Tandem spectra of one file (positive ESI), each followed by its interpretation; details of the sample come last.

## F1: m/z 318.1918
**Very strong (50-100%)** 301.166 [C15H25O6+ (loss of NH3)]
**Strong (15-50%)** 99.068 / 157.069
**Medium (4-15%)** 97.053 / 101.043 / 109.102 [C8H13+] / 113.069 / 115.060 / 127.063 / 143.117 / 155.169 / 169.152 / 243.206 / 283.205
Result: Ion C15H28NO6+, likely [M+NH4]+ of C15H24O6; structure open. A better scan would help confirm this. tR 8.8 min.
Candidates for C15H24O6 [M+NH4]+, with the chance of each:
- CC=COC1C(C2COC(C)(C)O2)OC2OC(C)(C)OC21: 0.10
- other: 0.90

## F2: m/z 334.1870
**Very strong (50-100%)** 97.065 [C6H9O+] / 101.060 [C5H9O2+] / 215.128 [C11H19O4+ (loss of C4H9NO3)]
**Strong (15-50%)** 99.044 [C5H7O2+] / 109.065 [C7H9O+] / 113.060 [C6H9O2+] / 115.076 [C6H11O2+] / 123.002 / 123.080 [C8H11O+] / 131.071 [C6H11O3+] / 169.086 [C9H13O3+ (loss of C6H15NO4)] / 233.945 / 316.184
**Medium (4-15%)** 181.879
Result: Tentative composition C15H28NO7+. This spectrum alone may not be enough to confirm it. tR 8.9 min.

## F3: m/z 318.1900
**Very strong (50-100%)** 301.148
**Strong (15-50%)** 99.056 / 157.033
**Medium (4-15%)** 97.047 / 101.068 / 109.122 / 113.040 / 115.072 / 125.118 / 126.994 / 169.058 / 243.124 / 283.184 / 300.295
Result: Ion formula C15H28NO6+; adduct and structure open. A better scan would help confirm this. Some main peaks are unassigned, so the spectrum may be mixed. tR 9.0 min.

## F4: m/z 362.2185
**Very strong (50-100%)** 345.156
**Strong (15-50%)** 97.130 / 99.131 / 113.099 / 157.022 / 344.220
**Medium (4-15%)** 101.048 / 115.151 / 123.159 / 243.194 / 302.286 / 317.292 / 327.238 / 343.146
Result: Ion formula C17H32NO7+; adduct and structure open. A better scan would help confirm this. tR 9.1 min.

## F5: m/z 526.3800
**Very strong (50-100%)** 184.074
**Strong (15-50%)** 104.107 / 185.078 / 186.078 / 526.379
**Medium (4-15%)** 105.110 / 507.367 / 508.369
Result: Tentative composition C26H55NO7P+. What was isolated is the M+2 isotope of that ion. tR 9.1 min.

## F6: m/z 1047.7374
**Very strong (50-100%)** 104.107 [C5H14NO+] / 184.074 [C5H15NO4P+] / 524.373
**Strong (15-50%)** 506.363 / 525.377
**Medium (4-15%)** 507.367
Result: Ion formula C52H109N2O14P2+; adduct and structure open. Likely class: Glycerophospholipids. tR 9.1 min.

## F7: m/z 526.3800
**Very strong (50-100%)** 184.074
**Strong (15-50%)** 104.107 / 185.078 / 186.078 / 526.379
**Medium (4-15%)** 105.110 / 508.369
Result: Tentative composition C26H55NO7P+. What was isolated is the M+2 isotope of that ion. tR 9.2 min.

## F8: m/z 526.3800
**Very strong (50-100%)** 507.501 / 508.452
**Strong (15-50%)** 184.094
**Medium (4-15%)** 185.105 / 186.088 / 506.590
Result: Tentative composition C26H55NO7P+. What was isolated is the M+2 isotope of that ion. tR 9.2 min.

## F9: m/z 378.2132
**Very strong (50-100%)** 97.065 [C6H9O+] / 99.044 [C5H7O2+] / 115.076 [C6H11O2+]
**Strong (15-50%)** 95.086 [C7H11+] / 101.060 [C5H9O2+] / 113.060 [C6H9O2+] / 123.081 [C8H11O+] / 131.071 [C6H11O3+] / 141.091 [C8H13O2+] / 142.099 / 157.085 / 304.203
**Medium (4-15%)** 141.866 / 142.839
Result: Tentative composition C17H32NO8+. This spectrum alone may not be enough to confirm it. tR 9.3 min.

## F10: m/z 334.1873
**Very strong (50-100%)** 97.065 [C6H9O+] / 99.044 [C5H7O2+] / 101.060 [C5H9O2+] / 115.076 [C6H11O2+] / 169.087 [C9H13O3+ (loss of C6H15NO4)] / 215.129 [C11H19O4+ (loss of C4H9NO3)]
**Strong (15-50%)** 109.065 [C7H9O+] / 113.060 [C6H9O2+] / 123.081 [C8H11O+] / 131.070 [C6H11O3+] / 139.077 / 149.060 [C9H9O2+ (loss of C6H19NO5)] / 241.271 / 276.120
Result: Tentative composition C15H28NO7+. This spectrum alone may not be enough to confirm it. tR 9.4 min.

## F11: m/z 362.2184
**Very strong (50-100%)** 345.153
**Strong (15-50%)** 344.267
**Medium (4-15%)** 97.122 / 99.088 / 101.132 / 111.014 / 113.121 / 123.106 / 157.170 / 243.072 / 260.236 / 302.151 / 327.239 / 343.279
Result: Ion formula C17H32NO7+; adduct and structure open. A better scan would help confirm this. tR 9.4 min.

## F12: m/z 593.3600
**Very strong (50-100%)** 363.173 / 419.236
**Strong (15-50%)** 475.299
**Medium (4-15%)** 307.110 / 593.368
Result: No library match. Tentative formulas, best first: C33H54O7P+, score 0.29. tR 9.5 min.

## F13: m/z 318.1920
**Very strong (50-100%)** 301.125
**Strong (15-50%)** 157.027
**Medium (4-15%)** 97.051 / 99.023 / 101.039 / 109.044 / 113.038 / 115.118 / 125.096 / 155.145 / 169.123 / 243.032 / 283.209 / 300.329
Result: Ion formula C15H28NO6+; adduct and structure open. A better scan would help confirm this. Some main peaks are unassigned, so the spectrum may be mixed. tR 9.5 min.

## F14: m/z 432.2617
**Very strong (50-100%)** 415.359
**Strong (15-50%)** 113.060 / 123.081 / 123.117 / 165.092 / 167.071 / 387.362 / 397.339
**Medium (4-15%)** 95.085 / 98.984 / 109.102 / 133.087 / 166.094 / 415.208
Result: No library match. No confident formula. Low-mass fragments fit 133.087 C6H13O3+, 123.117 C9H15+, 123.081 C8H11O+, 113.060 C6H9O2+, 109.102 C8H13+, 95.085 C7H11+. tR 9.5 min.

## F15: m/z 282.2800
**Very strong (50-100%)** 282.280 [precursor]
**Strong (15-50%)** 247.243 [C18H31+ (loss of H2O + NH3)] / 265.254 [C18H33O+ (loss of NH3)]
**Medium (4-15%)** 95.086 [C7H11+ (loss of C11H25NO)] / 97.101 [C7H13+ (loss of C11H23NO)] / 109.102 [C8H13+ (loss of C10H23NO)] / 111.117 [C8H15+ (loss of C10H21NO)] / 114.092 [C6H12NO+ (loss of C12H24)] / 121.102 [C9H13+ (loss of C9H23NO)] / 128.108 [C7H14NO+ (loss of C11H22)] / 135.117 [C10H15+ (loss of C8H21NO)] / 142.123 [C8H16NO+ (loss of C10H20)] / 149.133 [C11H17+ (loss of C7H19NO)] / 163.149
Result: Tentatively the lipid FA 18:1 amide (C18H35NO, [M+H]+). tR 9.5 min.

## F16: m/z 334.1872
**Very strong (50-100%)** 97.065 [C6H9O+] / 101.060 [C5H9O2+] / 215.129 [C11H19O4+ (loss of C4H9NO3)]
**Strong (15-50%)** 91.054 [C7H7+] / 99.044 [C5H7O2+] / 109.065 [C7H9O+] / 113.060 [C6H9O2+] / 115.076 [C6H11O2+] / 120.090 / 123.082 [C8H11O+] / 131.071 [C6H11O3+] / 141.090 / 169.086 [C9H13O3+ (loss of C6H15NO4)] / 241.276
Result: Tentative composition C15H28NO7+. This spectrum alone may not be enough to confirm it. tR 9.6 min.

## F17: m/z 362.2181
**Very strong (50-100%)** 97.065 [C6H9O+] / 99.044 [C5H7O2+] / 101.060 [C5H9O2+] / 113.060 [C6H9O2+]
**Strong (15-50%)** 91.055 [C7H7+] / 95.086 [C7H11+] / 111.080 [C7H11O+] / 115.075 [C6H11O2+] / 123.080 [C8H11O+] / 132.139 / 157.086 [C8H13O3+] / 343.263 / 344.266
**Medium (4-15%)** 131.071 [C6H11O3+]
Result: Ion C17H32NO7+, likely [M+NH4]+ of C17H28O7; structure open. tR 9.6 min.

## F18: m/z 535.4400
**Very strong (50-100%)** 535.438 [precursor]
**Strong (15-50%)** 111.044 [C6H7O2+] / 143.071 [C7H11O3+] / 457.406 [C31H53O2+ (loss of C2H6O3)] / 467.391 [C32H51O2+ (loss of CH8O3)] / 485.401 [C32H53O3+ (loss of CH6O2)] / 517.428 [C33H57O4+ (loss of H2O)]
**Medium (4-15%)** 115.076 [C6H11O2+] / 237.186 [C15H25O2+] / 263.238 [C18H31O+] / 391.325 / 499.417 [C33H55O3+ (loss of 2 H2O)] / 503.412 [C32H55O4+ (loss of CH4O)]
**Weak (0-4%)** 359.296 [C24H39O2+ (loss of C9H20O3)]
Result: Tentative composition C33H59O5+. tR 9.6 min.

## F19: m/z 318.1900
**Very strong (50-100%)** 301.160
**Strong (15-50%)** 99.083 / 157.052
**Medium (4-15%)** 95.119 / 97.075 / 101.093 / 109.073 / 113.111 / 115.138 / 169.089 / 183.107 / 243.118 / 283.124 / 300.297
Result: Tentative composition C15H28NO6+. A better scan would help confirm this. tR 9.7 min.

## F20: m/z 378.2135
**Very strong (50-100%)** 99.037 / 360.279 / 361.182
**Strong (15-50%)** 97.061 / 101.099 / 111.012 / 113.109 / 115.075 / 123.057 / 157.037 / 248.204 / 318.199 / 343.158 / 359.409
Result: Tentative composition C17H32NO8+. A better scan would help confirm this. tR 9.8 min.

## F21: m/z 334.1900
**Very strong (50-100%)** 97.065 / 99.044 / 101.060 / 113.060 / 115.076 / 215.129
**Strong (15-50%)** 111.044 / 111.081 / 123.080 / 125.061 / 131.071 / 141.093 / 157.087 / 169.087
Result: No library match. No confident formula. Low-mass fragments fit 157.087 C8H13O3+, 125.061 C7H9O2+, 113.060 C6H9O2+, 111.081 C7H11O+. tR 9.8 min.

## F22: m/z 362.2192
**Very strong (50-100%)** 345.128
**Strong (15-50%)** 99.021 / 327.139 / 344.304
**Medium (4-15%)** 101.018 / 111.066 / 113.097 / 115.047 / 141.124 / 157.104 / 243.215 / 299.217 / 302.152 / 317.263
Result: Ion formula C17H32NO7+; adduct and structure open. A better scan would help confirm this. tR 9.8 min.

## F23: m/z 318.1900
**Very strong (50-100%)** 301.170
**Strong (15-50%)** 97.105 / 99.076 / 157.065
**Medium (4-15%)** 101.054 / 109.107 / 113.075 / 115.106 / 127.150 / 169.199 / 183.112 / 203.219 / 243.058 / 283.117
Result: Ion formula C15H28NO6+; adduct and structure open. A better scan would help confirm this. Some main peaks are unassigned, so the spectrum may be mixed. tR 9.9 min.

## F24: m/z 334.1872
**Very strong (50-100%)** 97.065 [C6H9O+] / 99.044 [C5H7O2+] / 101.060 [C5H9O2+] / 109.065 [C7H9O+] / 113.060 [C6H9O2+] / 115.076 [C6H11O2+] / 169.087 [C9H13O3+ (loss of C6H15NO4)] / 215.129 [C11H19O4+ (loss of C4H9NO3)]
**Strong (15-50%)** 95.085 [C7H11+] / 111.081 [C7H11O+] / 131.071 [C6H11O3+] / 137.097 [C9H13O+ (loss of C6H15NO6)] / 241.273 / 288.229
Result: Tentative composition C15H28NO7+. This spectrum alone may not be enough to confirm it. tR 10.0 min.

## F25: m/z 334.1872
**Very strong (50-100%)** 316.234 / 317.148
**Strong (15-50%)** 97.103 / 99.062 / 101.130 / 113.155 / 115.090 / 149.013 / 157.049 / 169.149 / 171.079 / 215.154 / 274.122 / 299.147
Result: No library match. No confident formula. tR 10.0 min.

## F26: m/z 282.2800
**Very strong (50-100%)** 282.280 [precursor]
**Strong (15-50%)** 247.243 [C18H31+ (loss of H2O + NH3)] / 265.254 [C18H33O+ (loss of NH3)]
**Medium (4-15%)** 97.101 [C7H13+ (loss of C11H23NO)] / 111.117 [C8H15+ (loss of C10H21NO)] / 114.092 [C6H12NO+ (loss of C12H24)] / 128.107 [C7H14NO+ (loss of C11H22)] / 135.117 [C10H15+ (loss of C8H21NO)] / 149.133 [C11H17+ (loss of C7H19NO)]
**Weak (0-4%)** 95.086 [C7H11+ (loss of C11H25NO)] / 109.101 [C8H13+ (loss of C10H23NO)] / 121.102 [C9H13+ (loss of C9H23NO)] / 142.123 [C8H16NO+ (loss of C10H20)] / 163.149
Result: Tentatively the lipid FA 18:1 amide (C18H35NO, [M+H]+). tR 10.0 min.

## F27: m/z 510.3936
**Very strong (50-100%)** 104.107 [C5H14NO+] / 510.394 [precursor]
**Strong (15-50%)** 184.074 [C5H15NO4P+]
**Medium (4-15%)** 125.000 [C2H6O4P+]
Result: Likely the lipid LPC O-18:0 (C26H56NO6P, [M+H]+). tR 10.0 min.

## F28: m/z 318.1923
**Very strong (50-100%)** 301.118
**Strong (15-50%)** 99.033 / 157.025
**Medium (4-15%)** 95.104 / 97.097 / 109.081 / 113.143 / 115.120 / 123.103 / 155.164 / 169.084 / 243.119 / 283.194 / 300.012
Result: Ion formula C15H28NO6+; adduct and structure open. A better scan would help confirm this. Some main peaks are unassigned, so the spectrum may be mixed. tR 10.1 min.

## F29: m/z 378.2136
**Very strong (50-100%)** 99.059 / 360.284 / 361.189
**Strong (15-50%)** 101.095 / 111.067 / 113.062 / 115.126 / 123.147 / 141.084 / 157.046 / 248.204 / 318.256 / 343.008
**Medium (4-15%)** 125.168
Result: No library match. No confident formula. Precursor loses NH3 to 361.189. Low-mass fragments fit 111.067 C4H7N4+. tR 10.2 min.

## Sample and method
Mass spectrometer: LTQ Velos ETD
Preparation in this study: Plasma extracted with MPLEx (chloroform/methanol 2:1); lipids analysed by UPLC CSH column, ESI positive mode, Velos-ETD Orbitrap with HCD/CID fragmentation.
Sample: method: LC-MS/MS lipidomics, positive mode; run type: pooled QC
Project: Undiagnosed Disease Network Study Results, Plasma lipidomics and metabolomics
